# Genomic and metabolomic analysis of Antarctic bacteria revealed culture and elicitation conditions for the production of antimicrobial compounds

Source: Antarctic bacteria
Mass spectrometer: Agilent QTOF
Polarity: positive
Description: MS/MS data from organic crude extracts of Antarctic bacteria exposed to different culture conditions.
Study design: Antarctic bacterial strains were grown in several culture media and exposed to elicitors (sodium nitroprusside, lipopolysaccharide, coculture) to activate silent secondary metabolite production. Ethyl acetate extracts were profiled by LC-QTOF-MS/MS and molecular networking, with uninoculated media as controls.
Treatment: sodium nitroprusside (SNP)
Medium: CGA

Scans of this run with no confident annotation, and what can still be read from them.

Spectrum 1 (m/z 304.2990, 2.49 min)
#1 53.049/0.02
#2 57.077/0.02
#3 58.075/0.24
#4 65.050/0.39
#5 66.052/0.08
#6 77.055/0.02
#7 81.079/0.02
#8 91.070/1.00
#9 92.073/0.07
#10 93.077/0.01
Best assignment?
Ion formula C21H38N+; adduct and structure open. Much of the strong signal is not assigned to this ion.

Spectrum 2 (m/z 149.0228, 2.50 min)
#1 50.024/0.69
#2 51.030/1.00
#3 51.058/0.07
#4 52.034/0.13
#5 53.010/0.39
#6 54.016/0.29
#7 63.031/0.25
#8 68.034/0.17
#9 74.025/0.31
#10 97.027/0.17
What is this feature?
Tentative composition C8H5O3+. Much of the strong signal is not assigned to this ion.

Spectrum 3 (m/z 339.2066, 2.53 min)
#1 57.033/0.26 [C3H5O+]
#2 57.069/1.00 [C4H9+]
#3 58.065/0.60 [C3H8N+]
#4 67.054/0.36 [C5H7+]
#5 91.052/0.33
#6 97.017/0.39
#7 116.058/0.33
#8 117.068/0.73
#9 130.065/0.25 [C9H8N+]
#10 214.149/0.34
What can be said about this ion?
Tentative composition C21H27N2O2+. This scan alone may not settle the call. (p = 0.76)

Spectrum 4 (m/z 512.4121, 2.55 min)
#1 57.070/1.00 [C4H9+]
#2 58.074/0.11
#3 70.065/0.19
#4 71.084/0.26 [C5H11+]
#5 72.087/0.10
#6 85.101/0.08 [C6H13+]
#7 88.076/0.08
#8 89.059/0.14 [C4H9O2+]
#9 102.088/0.11
#10 329.175/0.07
What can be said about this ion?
Tentatively Dodecylheptaglycol, CCCCCCCCCCCCOCCOCCOCCOCCOCCOCCOCCO or a related isomer (C26H54O8, [M+NH4]+). Likely class: Organooxygen compounds. (p = 0.51).
Chance of each structure for C26H54O8 [M+NH4]+: Dodecylheptaglycol, CCCCCCCCCCCCOCCOCCOCCOCCOCCOCCOCCO, p=51%; not listed, p=49%

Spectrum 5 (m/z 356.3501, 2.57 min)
#1 55.054/1.00 [C4H7+]
#2 58.064/0.15 [C3H8N+]
#3 69.069/0.11 [C5H9+]
#4 70.064/0.43 [C4H8N+]
#5 91.053/0.12 [C7H7+]
#6 143.071/0.11
#7 158.096/0.44
#8 182.088/0.11
#9 184.108/0.10
#10 192.085/0.15
What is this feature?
Tentative composition C22H46NO2+. (p = 0.68)

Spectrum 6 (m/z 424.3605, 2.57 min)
#1 55.054/0.14 [C4H7+]
#2 57.069/1.00 [C4H9+]
#3 58.075/0.13
#4 67.053/0.11 [C5H7+]
#5 89.058/0.20
#6 91.051/0.21
#7 157.087/0.14
#8 172.115/0.13
#9 183.097/0.14
#10 198.122/0.10
What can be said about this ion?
Tentatively Laureth-5, CCCCCCCCCCCCOCCOCCOCCOCCOCCO or a related isomer (C22H46O6, [M+NH4]+). Likely class: Organooxygen compounds. This scan alone may not settle the call. (p = 0.53).
Chance of each structure for C22H46O6 [M+NH4]+: Laureth-5, CCCCCCCCCCCCOCCOCCOCCOCCOCCO, p=53%; CCCCCCCCC(C)CCOCCOCCOCCOCCOCCO, p=4%; CCCCCCC(C)CCCCOCCOCCOCCOCCOCCO, p=4%; CCCCCC(C)CCCCCOCCOCCOCCOCCOCCO, p=4%; not listed, p=35%

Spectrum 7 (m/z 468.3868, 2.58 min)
#1 55.055/0.06 [C4H7+]
#2 57.069/1.00 [C4H9+]
#3 59.034/0.09
#4 71.085/0.11 [C5H11+]
#5 89.059/0.11
#6 196.101/0.07
#7 248.982/0.08
#8 276.119/0.07
#9 356.887/0.06
#10 363.069/0.08
Which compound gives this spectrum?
Tentative composition C24H54NO7+. (p = 0.58).
Chance of each structure for C24H50O7 [M+NH4]+: Hexaethylene glycol monododecyl ether, CCCCCCCCCCCCOCCOCCOCCOCCOCCOCCO, p=40%; not listed, p=60%

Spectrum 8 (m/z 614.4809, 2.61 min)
#1 57.070/0.69 [C4H9+]
#2 59.049/0.22 [C3H7O+]
#3 71.083/0.15
#4 85.099/0.07
#5 88.023/0.09
#6 89.059/1.00 [C4H9O2+]
#7 135.079/0.11 [C9H11O+]
#8 175.073/0.09 [C11H11O2+]
#9 280.055/0.07
#10 311.149/0.09
Best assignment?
Likely formula C31H64O10 ([M+NH4]+, ion C31H68NO10+). (p = 0.75).
Chance of each structure for C31H64O10 [M+NH4]+: CCCCCCCCCCCCCOCCOCCOCCOCCOCCOCCOCCOCCOCCO, p=43%; CCCCCCCOCCOCCOCCOCCOCCOCCOCCOCCOCCOCCCCCC, p=3%; not listed, p=54%

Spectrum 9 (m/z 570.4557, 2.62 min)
#1 55.017/0.09 [C3H3O+]
#2 57.069/0.44 [C4H9+]
#3 59.047/0.10
#4 70.066/0.22
#5 71.085/0.41 [C5H11+]
#6 73.063/0.22 [C4H9O+]
#7 86.094/0.25
#8 89.059/1.00 [C4H9O2+]
#9 103.051/0.10
#10 221.107/0.10
Best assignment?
Ion formula C29H64NO9+; adduct and structure open. Likely class: Organooxygen compounds. This scan alone may not settle the call. (p = 0.97)

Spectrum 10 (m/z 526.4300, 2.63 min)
#1 57.070/1.00 [C4H9+]
#2 59.048/0.30 [C3H7O+]
#3 71.083/0.36
#4 85.100/0.16 [C6H13+]
#5 89.060/0.94
#6 90.060/0.15
#7 98.096/0.24
#8 130.050/0.15
#9 235.119/0.19
#10 329.195/0.16
What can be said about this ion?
Tentative composition C27H60NO8+. This scan alone may not settle the call. (p = 0.73)

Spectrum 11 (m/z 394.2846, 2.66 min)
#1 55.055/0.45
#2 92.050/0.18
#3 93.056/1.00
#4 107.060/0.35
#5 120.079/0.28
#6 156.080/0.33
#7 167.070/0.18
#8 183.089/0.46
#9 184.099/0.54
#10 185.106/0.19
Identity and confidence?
Fragments with one fitting formula: 55.055 C4H7+.

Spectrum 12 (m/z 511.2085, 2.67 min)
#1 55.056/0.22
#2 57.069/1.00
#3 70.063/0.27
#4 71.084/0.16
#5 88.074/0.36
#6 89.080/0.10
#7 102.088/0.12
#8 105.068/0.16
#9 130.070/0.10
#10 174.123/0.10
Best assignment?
Fragments with one fitting formula: 71.084 C5H11+, 70.063 C4H8N+, 57.069 C4H9+. Commonly read as 70.063 (proline immonium), though other structures fit.

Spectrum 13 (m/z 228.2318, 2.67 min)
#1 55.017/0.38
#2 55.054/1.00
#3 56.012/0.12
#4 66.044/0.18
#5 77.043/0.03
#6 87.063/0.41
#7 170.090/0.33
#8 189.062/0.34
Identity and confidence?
Tentative composition C14H30NO+. Much of the strong signal is not assigned to this ion.

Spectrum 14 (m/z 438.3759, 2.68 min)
#1 55.055/0.14 [C4H7+]
#2 57.069/1.00 [C4H9+]
#3 71.085/0.18 [C5H11+]
#4 77.038/0.23 [C6H5+]
#5 79.054/0.13 [C6H7+]
#6 81.072/0.30
#7 89.058/0.18
#8 90.012/0.15
#9 104.043/0.14
#10 144.077/0.21
What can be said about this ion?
Likely formula C23H48O6 ([M+NH4]+, ion C23H52NO6+). Likely class: Organooxygen compounds. This scan alone may not settle the call. (p = 0.79).
Chance of each structure for C23H48O6 [M+NH4]+: 2-[2-[2-[2-(2-tridecoxyethoxy)ethoxy]ethoxy]ethoxy]ethanol, CCCCCCCCCCCCCOCCOCCOCCOCCOCCO, p=21%; not listed, p=79%

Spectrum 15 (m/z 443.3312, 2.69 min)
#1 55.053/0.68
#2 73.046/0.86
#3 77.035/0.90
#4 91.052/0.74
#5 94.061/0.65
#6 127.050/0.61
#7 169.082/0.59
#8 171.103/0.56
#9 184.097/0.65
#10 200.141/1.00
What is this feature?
Tentative composition C23H48NaO6+. Another ion of the same compound would help confirm this.

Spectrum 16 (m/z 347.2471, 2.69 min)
#1 77.039/0.21 [C6H5+]
#2 91.053/0.91 [C7H7+]
#3 117.057/0.41
#4 118.063/0.29 [C8H8N+]
#5 130.065/0.33 [C9H8N+]
#6 132.081/0.38 [C9H10N+]
#7 143.072/0.25
#8 144.079/1.00 [C10H10N+]
#9 145.083/0.20
#10 158.094/0.88 [C11H12N+]
What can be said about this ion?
Tentative composition C24H31N2+. (p = 0.57).
Chance of each structure for C24H30N2 [M+H]+: CC1=CC(C)(C)Nc2ccc(C3(C)CC(C)(C)Nc4ccccc43)cc21, p=16%; not listed, p=84%

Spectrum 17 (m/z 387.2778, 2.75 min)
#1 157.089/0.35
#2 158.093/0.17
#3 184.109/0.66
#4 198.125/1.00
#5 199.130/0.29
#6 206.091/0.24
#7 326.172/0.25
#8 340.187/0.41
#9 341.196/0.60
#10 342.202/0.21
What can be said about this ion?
Tentative composition C27H35N2+. Much of the strong signal is not assigned to this ion.

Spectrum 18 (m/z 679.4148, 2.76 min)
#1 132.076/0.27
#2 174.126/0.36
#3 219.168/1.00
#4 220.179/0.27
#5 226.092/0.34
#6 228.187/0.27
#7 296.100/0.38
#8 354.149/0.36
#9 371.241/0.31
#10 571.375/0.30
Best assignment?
Ion formula C39H60NaO8+; adduct and structure open. Likely class: Benzene and substituted derivatives. Another ion of the same compound would help confirm this. (p = 0.93)

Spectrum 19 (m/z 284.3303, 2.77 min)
#1 55.053/0.11 [C4H7+]
#2 57.068/0.17 [C4H9+]
#3 58.064/0.41 [C3H8N+]
#4 59.071/0.02
#5 60.080/1.00 [C3H10N+]
#6 61.082/0.04
#7 153.064/0.08
#8 154.062/0.07
#9 180.815/0.03
#10 240.077/0.09
What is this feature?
Likely cetrimonium, CCCCCCCCCCCCCCCC[N+](C)(C)C or a close isomer (C19H42N, [M]+). Likely class: Organonitrogen compounds. (p = 0.88).
Chance of each structure for C19H42N [M]+: cetrimonium, CCCCCCCCCCCCCCCC[N+](C)(C)C, p=88%; not listed, p=12%

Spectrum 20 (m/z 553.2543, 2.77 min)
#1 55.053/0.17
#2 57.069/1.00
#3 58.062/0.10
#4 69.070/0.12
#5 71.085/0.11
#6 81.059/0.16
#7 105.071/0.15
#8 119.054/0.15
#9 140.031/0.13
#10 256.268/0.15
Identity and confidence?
Fragments with one fitting formula: 71.085 C5H11+, 69.070 C5H9+, 57.069 C4H9+, 55.053 C4H7+.

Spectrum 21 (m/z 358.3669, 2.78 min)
#1 55.053/0.17 [C4H7+]
#2 57.071/0.81 [C4H9+]
#3 68.048/0.17 [C4H6N+]
#4 70.064/1.00 [C4H8N+]
#5 88.072/0.22
#6 90.042/0.16
#7 142.067/0.24
#8 156.079/0.17
#9 204.078/0.16
#10 315.391/0.29
What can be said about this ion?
Likely formula C22H47NO2 ([M+H]+, ion C22H48NO2+). Likely class: Fatty Acyls. (p = 0.80).
Chance of each structure for C22H47NO2 [M+H]+: Stearyldiethanolamine, CCCCCCCCCCCCCCCCCCN(CCO)CCO, p=14%; not listed, p=86%

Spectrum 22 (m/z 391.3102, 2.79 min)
#1 116.050/0.46 [C8H6N+]
#2 143.060/0.72 [C9H7N2+]
#3 180.080/0.38 [C13H10N+]
#4 204.078/1.00
#5 205.085/0.48
#6 207.091/0.57 [C14H11N2+]
#7 208.098/0.99
#8 219.091/0.43
#9 220.095/0.34
#10 221.105/0.87 [C15H13N2+]
What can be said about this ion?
Tentative composition C27H39N2+. (p = 0.63)

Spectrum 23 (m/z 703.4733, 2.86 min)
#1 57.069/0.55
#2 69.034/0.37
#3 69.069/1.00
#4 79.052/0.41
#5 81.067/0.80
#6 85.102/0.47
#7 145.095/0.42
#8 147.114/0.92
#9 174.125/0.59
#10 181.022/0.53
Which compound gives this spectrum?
Fragments with one fitting formula: 85.102 C6H13+, 69.069 C5H9+, 69.034 C4H5O+, 57.069 C4H9+.

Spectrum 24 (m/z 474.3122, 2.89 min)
#1 57.070/1.00 [C4H9+]
#2 77.037/0.24 [C6H5+]
#3 91.053/0.06 [C7H7+]
#4 95.048/0.08
#5 117.067/0.06
#6 119.087/0.06 [C9H11+]
#7 147.116/0.10 [C11H15+]
#8 156.019/0.32
#9 174.029/0.08 [C6H9NO3P+]
#10 250.060/0.16 [C12H13NO3P+]
What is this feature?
Tentative composition C28H45NO3P+. Likely class: Benzene and substituted derivatives. (p = 0.79).
Chance of each structure for C28H44NO3P [M+H]+: CC(C)(C)c1ccc(OP(N)(=O)Oc2ccc(C(C)(C)C)cc2C(C)(C)C)c(C(C)(C)C)c1 (in silico), p=15%; not listed, p=85%

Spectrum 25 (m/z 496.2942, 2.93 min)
#1 115.055/0.66 [C9H7+]
#2 167.082/0.35
#3 168.081/0.63 [C12H10N+]
#4 180.077/0.43
#5 181.072/1.00
#6 202.082/0.32
#7 203.071/0.16
#8 270.107/0.75
#9 288.121/0.12
#10 292.155/0.44
What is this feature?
Tentative composition C28H44NNaO3P+. Another ion of the same compound would help confirm this. (p = 0.78)

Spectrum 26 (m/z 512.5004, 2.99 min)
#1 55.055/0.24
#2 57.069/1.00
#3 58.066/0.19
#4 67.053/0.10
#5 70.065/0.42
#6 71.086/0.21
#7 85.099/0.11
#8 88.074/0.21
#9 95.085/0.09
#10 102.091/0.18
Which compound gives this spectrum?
Ranked ion formulas (unconfirmed): C32H66NO3+ (score 0.76, explains 74%). Assuming C32H66NO3+: fragment formulas: 102.091 C5H12NO+, 95.085 C7H11+, 88.074 C4H10NO+, 85.099 C6H13+, 71.086 C5H11+, 70.065 C4H8N+, 67.053 C5H7+, 58.066 C3H8N+, 57.069 C4H9+, 55.055 C4H7+.

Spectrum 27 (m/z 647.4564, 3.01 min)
#1 55.053/0.06 [C4H7+]
#2 57.069/1.00 [C4H9+]
#3 91.056/0.08
#4 95.050/0.10
#5 132.092/0.08
#6 141.008/0.06
#7 147.116/0.45 [C11H15+]
#8 235.051/0.32 [C12H12O3P+]
#9 236.049/0.08
#10 291.114/0.08
Which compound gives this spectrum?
[M+H]+ of C42H63O3P; best candidate, uncertain: Irgafos 168, CC(C)(C)c1ccc(OP(Oc2ccc(C(C)(C)C)cc2C(C)(C)C)Oc2ccc(C(C)(C)C)cc2C(C)(C)C)c(C(C)(C)C)c1. (p = 0.53).
Chance of each structure for C42H63O3P [M+H]+: Irgafos 168, CC(C)(C)c1ccc(OP(Oc2ccc(C(C)(C)C)cc2C(C)(C)C)Oc2ccc(C(C)(C)C)cc2C(C)(C)C)c(C(C)(C)C)c1, p=53%; not listed, p=47%

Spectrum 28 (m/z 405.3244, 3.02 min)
#1 116.047/0.30
#2 143.059/0.44 [C9H7N2+]
#3 204.079/1.00 [C15H10N+]
#4 205.084/0.36
#5 207.092/0.39 [C14H11N2+]
#6 208.097/0.74
#7 209.103/0.29
#8 220.095/0.34
#9 221.105/0.58 [C15H13N2+]
#10 222.109/0.25
Identity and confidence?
Likely formula C28H40N2 ([M+H]+, ion C28H41N2+). (p = 0.76)

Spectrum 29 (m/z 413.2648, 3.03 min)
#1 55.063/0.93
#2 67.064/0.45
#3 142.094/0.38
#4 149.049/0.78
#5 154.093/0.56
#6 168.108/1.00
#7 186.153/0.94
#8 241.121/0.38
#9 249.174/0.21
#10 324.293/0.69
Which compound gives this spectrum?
Tentative composition C24H38NaO4+. This scan alone may not settle the call. Much of the strong signal is not assigned to this ion.

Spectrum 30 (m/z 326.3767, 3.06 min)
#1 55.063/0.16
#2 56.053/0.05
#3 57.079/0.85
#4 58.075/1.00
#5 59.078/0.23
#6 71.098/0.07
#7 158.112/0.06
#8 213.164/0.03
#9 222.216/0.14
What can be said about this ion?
Tentative composition C22H48N+. Much of the strong signal is not assigned to this ion.
